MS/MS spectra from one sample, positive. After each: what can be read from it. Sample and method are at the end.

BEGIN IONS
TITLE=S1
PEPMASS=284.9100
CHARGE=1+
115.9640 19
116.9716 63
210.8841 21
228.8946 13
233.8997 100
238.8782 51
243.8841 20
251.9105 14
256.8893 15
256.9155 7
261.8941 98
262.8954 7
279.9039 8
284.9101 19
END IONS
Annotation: Likely inorganic or metal-containing ion. RT = 9.7 min

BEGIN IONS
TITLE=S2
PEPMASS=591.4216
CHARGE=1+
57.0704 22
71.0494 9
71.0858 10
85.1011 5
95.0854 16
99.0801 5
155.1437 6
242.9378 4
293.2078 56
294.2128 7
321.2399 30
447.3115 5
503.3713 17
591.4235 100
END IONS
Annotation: Tentative composition C33H60NaO7+. RT = 9.7 min.
Peak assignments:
591.4235 = precursor
321.2399 = C18H34NaO3+
293.2078 = C16H30NaO3+
155.1437 = C10H19O+
99.0801 = C6H11O+
95.0854 = C7H11+
85.1011 = C6H13+
71.0858 = C5H11+
71.0494 = C4H7O+
57.0704 = C4H9+

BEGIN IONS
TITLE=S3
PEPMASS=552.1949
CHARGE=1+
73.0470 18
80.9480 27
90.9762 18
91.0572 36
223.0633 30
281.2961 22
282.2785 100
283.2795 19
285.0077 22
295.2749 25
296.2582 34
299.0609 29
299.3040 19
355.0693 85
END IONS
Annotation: Likely siloxane background ion. A better scan would help confirm this. RT = 9.7 min

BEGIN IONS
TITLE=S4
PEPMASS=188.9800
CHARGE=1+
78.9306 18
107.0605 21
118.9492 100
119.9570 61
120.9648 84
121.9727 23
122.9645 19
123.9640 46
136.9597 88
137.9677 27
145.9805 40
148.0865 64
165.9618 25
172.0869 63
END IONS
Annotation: Likely inorganic or metal-containing ion. A better scan would help confirm this. RT = 9.7 min

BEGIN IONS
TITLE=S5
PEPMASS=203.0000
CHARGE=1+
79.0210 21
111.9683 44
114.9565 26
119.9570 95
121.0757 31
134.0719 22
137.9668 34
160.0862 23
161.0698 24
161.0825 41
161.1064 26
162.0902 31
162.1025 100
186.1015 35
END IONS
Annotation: No confident match or formula. RT = 9.7 min

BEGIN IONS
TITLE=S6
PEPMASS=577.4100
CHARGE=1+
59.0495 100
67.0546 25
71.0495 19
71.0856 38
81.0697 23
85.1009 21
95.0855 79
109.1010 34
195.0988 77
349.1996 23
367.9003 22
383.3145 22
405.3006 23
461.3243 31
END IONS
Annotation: Low-mass fragments fit 109.1010 C8H13+, 95.0855 C7H11+, 85.1009 C6H13+, 81.0697 C6H9+, 71.0856 C5H11+, 71.0495 C4H7O+, 67.0546 C5H7+, 59.0495 C3H7O+. RT = 9.7 min

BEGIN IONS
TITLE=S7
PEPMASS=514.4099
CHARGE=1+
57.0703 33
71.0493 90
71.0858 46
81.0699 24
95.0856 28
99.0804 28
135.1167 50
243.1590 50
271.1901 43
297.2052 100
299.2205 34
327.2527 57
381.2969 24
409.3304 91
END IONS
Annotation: Tentative composition C29H56NO6+. RT = 9.7 min.
Peak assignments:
409.3304 = C25H45O4+
327.2527 = C19H35O4+
299.2205 = C17H31O4+
297.2052 = C17H29O4+
271.1901 = C15H27O4+
243.1590 = C13H23O4+
135.1167 = C10H15+
99.0804 = C6H11O+
95.0856 = C7H11+
81.0699 = C6H9+
71.0858 = C5H11+
71.0493 = C4H7O+
57.0703 = C4H9+

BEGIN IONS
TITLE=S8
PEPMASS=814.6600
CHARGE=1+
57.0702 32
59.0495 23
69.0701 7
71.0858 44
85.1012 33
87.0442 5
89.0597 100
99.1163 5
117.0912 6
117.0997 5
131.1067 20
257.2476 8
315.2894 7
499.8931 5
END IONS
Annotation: [M+NH4]+ of C43H88O12; a weak lead is CCCCCCCCCCCCCCCCCCOCCOCCOCCCCCOCCOCCOCCOCCOCCOCCOCCOCCO or something close to it. RT = 9.7 min.
Peak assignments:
315.2894 = C19H39O3+
257.2476 = C16H33O2+
131.1067 = C7H15O2+
117.0912 = C6H13O2+
99.1163 = C7H15+
87.0442 = C4H7O2+
85.1012 = C6H13+
71.0858 = C5H11+
69.0701 = C5H9+
59.0495 = C3H7O+
57.0702 = C4H9+

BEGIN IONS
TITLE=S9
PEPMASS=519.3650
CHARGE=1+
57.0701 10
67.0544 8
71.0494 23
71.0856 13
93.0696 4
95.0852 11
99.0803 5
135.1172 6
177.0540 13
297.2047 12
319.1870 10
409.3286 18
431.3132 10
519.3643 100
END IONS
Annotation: Tentative composition C29H52NaO6+. RT = 9.7 min.
Peak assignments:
519.3643 = precursor
409.3286 = C23H46NaO4+
319.1870 = C17H28NaO4+
177.0540 = C10H9O3+
135.1172 = C10H15+
99.0803 = C6H11O+
95.0852 = C7H11+
93.0696 = C7H9+
71.0856 = C5H11+
71.0494 = C4H7O+
67.0544 = C5H7+
57.0701 = C4H9+

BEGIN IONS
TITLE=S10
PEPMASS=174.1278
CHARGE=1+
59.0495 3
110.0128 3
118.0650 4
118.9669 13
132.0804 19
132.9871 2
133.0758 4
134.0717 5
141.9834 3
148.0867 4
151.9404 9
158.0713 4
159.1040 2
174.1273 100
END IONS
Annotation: Tentatively 2,2,4-Trimethyl-1,2-dihydroquinoline, CC1=CC(C)(C)Nc2ccccc21 (C12H15N, [M+H]+). RT = 9.8 min

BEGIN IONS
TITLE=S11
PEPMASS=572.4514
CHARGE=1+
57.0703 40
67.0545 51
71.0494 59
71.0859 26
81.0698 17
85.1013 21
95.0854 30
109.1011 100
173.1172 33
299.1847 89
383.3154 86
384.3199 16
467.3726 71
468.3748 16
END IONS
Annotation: Tentative composition C32H62NO7+. RT = 9.8 min.
Peak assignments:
467.3726 = C28H51O5+
383.3154 = C23H43O4+
299.1847 = C16H27O5+
173.1172 = C9H17O3+
109.1011 = C8H13+
95.0854 = C7H11+
85.1013 = C6H13+
81.0698 = C6H9+
71.0859 = C5H11+
71.0494 = C4H7O+
67.0545 = C5H7+
57.0703 = C4H9+

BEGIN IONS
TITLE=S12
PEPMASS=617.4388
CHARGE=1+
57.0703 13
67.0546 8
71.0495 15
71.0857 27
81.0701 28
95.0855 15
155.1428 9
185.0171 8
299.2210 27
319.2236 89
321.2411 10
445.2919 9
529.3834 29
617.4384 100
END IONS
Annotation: Low-mass fragments fit 95.0855 C7H11+, 81.0701 C6H9+, 71.0857 C5H11+, 71.0495 C4H7O+, 67.0546 C5H7+, 57.0703 C4H9+. Tentative formulas, best first: C35H62NaO7+ (score 0.32, explains 91%). RT = 9.8 min

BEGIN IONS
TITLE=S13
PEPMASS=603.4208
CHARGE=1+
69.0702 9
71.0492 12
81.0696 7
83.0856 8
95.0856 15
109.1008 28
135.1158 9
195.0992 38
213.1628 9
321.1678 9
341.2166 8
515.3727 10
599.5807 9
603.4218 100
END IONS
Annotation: Low-mass fragments fit 109.1008 C8H13+, 95.0856 C7H11+, 83.0856 C6H11+, 81.0696 C6H9+, 71.0492 C4H7O+, 69.0702 C5H9+. RT = 9.8 min

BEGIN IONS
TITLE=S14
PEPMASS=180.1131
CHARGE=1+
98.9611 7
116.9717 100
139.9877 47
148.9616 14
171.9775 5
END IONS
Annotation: Likely inorganic or metal-containing ion. RT = 9.8 min

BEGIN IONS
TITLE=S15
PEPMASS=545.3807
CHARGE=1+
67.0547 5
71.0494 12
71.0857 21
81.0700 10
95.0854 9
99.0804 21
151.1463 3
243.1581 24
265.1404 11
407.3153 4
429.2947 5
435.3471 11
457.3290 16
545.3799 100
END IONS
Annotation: Tentative composition C31H54NaO6+. RT = 9.8 min.
Peak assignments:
545.3799 = precursor
435.3471 = C27H47O4+
407.3153 = C25H43O4+
265.1404 = C13H22NaO4+
243.1581 = C13H23O4+
99.0804 = C6H11O+
95.0854 = C7H11+
81.0700 = C6H9+
71.0857 = C5H11+
71.0494 = C4H7O+
67.0547 = C5H7+

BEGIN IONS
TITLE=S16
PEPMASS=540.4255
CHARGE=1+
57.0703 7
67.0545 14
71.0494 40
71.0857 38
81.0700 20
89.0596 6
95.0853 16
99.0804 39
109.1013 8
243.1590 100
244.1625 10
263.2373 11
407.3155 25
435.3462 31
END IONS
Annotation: Tentative composition C31H58NO6+. RT = 9.8 min.
Peak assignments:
435.3462 = C27H47O4+
407.3155 = C25H43O4+
263.2373 = C18H31O+
243.1590 = C13H23O4+
109.1013 = C8H13+
99.0804 = C6H11O+
95.0853 = C7H11+
81.0700 = C6H9+
71.0857 = C5H11+
71.0494 = C4H7O+
67.0545 = C5H7+
57.0703 = C4H9+

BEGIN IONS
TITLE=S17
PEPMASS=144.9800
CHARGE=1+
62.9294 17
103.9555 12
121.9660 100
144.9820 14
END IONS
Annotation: Likely inorganic or metal-containing ion. A better scan would help confirm this. RT = 9.8 min

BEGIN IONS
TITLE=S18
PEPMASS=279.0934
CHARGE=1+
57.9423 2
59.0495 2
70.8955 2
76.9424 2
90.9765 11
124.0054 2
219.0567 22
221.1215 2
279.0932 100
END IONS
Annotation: The ion is C18H16OP+. A better scan would help confirm this. RT = 9.8 min

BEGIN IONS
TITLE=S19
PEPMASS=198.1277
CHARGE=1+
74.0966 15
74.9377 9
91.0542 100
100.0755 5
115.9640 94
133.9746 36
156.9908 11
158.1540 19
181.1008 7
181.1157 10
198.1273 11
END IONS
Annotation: The ion is C14H16N+. Much of the strong signal is not assigned to this ion. RT = 9.9 min

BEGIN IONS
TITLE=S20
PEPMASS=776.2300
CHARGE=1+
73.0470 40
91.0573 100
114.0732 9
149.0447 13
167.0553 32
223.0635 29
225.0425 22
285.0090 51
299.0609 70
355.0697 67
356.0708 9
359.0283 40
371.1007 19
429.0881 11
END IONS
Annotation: Likely siloxane background ion. RT = 9.9 min

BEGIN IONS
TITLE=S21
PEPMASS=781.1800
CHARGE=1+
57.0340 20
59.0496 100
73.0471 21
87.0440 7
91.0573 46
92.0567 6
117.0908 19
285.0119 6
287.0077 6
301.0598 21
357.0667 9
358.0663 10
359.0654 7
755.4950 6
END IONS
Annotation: Low-mass fragments fit 87.0440 C4H7O2+, 59.0496 C3H7O+, 57.0340 C3H5O+. RT = 9.9 min

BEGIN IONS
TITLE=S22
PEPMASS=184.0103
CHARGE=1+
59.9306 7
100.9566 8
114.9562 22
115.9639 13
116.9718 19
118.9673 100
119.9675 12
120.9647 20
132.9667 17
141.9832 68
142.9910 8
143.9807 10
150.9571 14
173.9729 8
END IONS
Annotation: Likely inorganic or metal-containing ion. RT = 9.9 min

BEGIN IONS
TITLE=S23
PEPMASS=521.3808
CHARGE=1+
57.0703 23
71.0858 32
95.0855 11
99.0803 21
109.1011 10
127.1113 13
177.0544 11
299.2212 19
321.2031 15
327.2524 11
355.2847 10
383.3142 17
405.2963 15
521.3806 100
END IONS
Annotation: Tentative composition C29H54NaO6+. RT = 9.9 min.
Peak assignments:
521.3806 = precursor
405.2963 = C23H42NaO4+
355.2847 = C21H39O4+
327.2524 = C19H35O4+
321.2031 = C17H30NaO4+
299.2212 = C17H31O4+
177.0544 = C10H9O3+
127.1113 = C8H15O+
109.1011 = C8H13+
99.0803 = C6H11O+
95.0855 = C7H11+
71.0858 = C5H11+
57.0703 = C4H9+

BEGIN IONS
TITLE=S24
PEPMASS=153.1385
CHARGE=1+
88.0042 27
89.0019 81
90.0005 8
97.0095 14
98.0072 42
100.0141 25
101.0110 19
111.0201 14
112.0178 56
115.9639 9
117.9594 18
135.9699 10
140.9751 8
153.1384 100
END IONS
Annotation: The ion is C9H17N2+. Another ion of the same compound would help confirm this. Much of the strong signal is not assigned to this ion. RT = 9.9 min

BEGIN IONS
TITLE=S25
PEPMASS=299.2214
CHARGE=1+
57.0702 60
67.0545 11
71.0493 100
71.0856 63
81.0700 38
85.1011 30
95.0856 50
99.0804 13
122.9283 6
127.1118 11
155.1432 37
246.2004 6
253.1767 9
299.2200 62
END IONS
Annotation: Tentative composition C17H31O4+. RT = 9.9 min.
Peak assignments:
299.2200 = precursor
155.1432 = C10H19O+
127.1118 = C8H15O+
99.0804 = C6H11O+
95.0856 = C7H11+
85.1011 = C6H13+
81.0700 = C6H9+
71.0856 = C5H11+
71.0493 = C4H7O+
67.0545 = C5H7+
57.0702 = C4H9+

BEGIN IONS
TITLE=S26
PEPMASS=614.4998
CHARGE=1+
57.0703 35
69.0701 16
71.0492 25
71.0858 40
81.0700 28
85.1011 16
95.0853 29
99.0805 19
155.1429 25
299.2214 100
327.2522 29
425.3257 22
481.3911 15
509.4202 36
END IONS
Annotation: Tentative composition C35H68NO7+. RT = 9.9 min.
Peak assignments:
509.4202 = C31H57O5+
481.3911 = C32H51NO2+•
425.3257 = C25H45O5+
327.2522 = C19H35O4+
299.2214 = C17H31O4+
155.1429 = C10H19O+
99.0805 = C6H11O+
95.0853 = C7H11+
85.1011 = C6H13+
81.0700 = C6H9+
71.0858 = C5H11+
71.0492 = C4H7O+
69.0701 = C5H9+
57.0703 = C4H9+

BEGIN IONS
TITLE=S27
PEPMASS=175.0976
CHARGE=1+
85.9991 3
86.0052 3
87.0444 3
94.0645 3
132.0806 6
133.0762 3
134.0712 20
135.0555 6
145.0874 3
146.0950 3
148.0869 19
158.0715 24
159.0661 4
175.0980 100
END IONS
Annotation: The ion is C9H11N4+. A better scan would help confirm this. RT = 9.9 min.
Peak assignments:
175.0980 = precursor
159.0661 = C8H7N4+
158.0715 = C9H8N3+
148.0869 = C8H10N3+
134.0712 = C7H8N3+
133.0762 = C8H9N2+
94.0645 = C6H8N+

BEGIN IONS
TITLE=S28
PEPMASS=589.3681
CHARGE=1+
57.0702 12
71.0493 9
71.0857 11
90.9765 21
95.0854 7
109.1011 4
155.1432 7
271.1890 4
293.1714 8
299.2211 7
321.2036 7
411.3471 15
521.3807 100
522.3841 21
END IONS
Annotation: Low-mass fragments fit 155.1432 C10H19O+, 95.0854 C7H11+, 71.0857 C5H11+, 71.0493 C4H7O+, 57.0702 C4H9+. RT = 9.9 min

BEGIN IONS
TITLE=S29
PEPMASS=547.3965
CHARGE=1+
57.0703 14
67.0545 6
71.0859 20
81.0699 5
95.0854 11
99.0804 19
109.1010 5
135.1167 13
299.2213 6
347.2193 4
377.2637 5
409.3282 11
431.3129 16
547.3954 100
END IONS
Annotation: Tentative composition C31H56NaO6+. RT = 9.9 min.
Peak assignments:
547.3954 = precursor
431.3129 = C25H44NaO4+
409.3282 = C23H46NaO4+
347.2193 = C19H32NaO4+
299.2213 = C17H31O4+
135.1167 = C10H15+
109.1010 = C8H13+
99.0804 = C6H11O+
95.0854 = C7H11+
81.0699 = C6H9+
71.0859 = C5H11+
67.0545 = C5H7+
57.0703 = C4H9+

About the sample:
Source given for the study: food fermentation metagenome
Acquired on: Q Exactive
Preparation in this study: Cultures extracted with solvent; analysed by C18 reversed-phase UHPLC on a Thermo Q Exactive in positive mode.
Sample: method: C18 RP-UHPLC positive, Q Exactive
Study: cheese cultures - Jan 2018
